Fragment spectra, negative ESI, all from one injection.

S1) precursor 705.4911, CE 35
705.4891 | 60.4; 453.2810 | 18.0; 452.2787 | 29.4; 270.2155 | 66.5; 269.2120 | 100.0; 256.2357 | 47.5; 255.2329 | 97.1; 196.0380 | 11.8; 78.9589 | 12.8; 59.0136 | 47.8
The ion is C37H71NO9P-. Likely class: Glycerophospholipids. What was isolated is the M+1 isotope of that ion. (p = 0.97). tR 627 s.

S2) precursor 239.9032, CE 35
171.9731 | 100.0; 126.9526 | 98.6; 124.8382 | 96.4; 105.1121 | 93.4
Likely inorganic or metal-containing ion. (p = 0.65). tR 785 s.

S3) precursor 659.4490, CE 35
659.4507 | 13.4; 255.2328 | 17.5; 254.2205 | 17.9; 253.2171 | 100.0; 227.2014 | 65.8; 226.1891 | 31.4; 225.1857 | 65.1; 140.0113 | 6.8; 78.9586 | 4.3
Probably PE 30:2, C35H66NO8P, as [M-H]-. What was isolated is the M+1 isotope of that ion. (p = 0.75). tR 682 s.

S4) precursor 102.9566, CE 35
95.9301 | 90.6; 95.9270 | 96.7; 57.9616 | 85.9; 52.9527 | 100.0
Likely inorganic or metal-containing ion. (p = 0.65). tR 772 s.

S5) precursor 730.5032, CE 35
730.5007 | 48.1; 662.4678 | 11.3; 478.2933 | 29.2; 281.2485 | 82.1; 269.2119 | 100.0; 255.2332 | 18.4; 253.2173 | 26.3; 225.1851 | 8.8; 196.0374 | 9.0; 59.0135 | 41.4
Tentatively CCCCCCCCC=CCCCCCCCC(=O)OC(COC(=O)CCCCCCCCCCCCCCC)COP(=O)(O)OCC(N)=O or a related isomer (C39H74NO9P, [M-H]-). Likely class: Glycerophospholipids. (p = 0.51). tR 696 s.
Assigned peaks: m/z 59.0135 C2H3O2-; m/z 196.0374 C5H11NO5P-; m/z 225.1851 C14H25O2-; m/z 253.2173 C16H29O2-; m/z 255.2332 C16H31O2-; m/z 269.2119 C16H29O3-; m/z 281.2485 C18H33O2-; m/z 478.2933 C23H45NO7P-; m/z 730.5007 C39H73NO9P- precursor

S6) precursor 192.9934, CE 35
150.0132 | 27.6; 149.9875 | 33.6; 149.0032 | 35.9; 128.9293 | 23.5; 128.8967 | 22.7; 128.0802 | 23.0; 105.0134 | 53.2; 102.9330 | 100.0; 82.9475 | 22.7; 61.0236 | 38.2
Neutral losses: HNCO to 149.9875, CO2 to 149.0032. tR 783 s.

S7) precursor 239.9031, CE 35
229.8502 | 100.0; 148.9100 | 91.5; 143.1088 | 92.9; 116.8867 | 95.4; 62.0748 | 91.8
Likely inorganic or metal-containing ion. (p = 0.65). tR 838 s.

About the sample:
Organism or sample type: Vibrio cholerae
Acquired on: Thermo Fusion Orbitrap
Sample metadata: material: bacterial cells; strain: N16961 background; method: rp neg; factor: mutanat; sample source: Bacterial origin
Title: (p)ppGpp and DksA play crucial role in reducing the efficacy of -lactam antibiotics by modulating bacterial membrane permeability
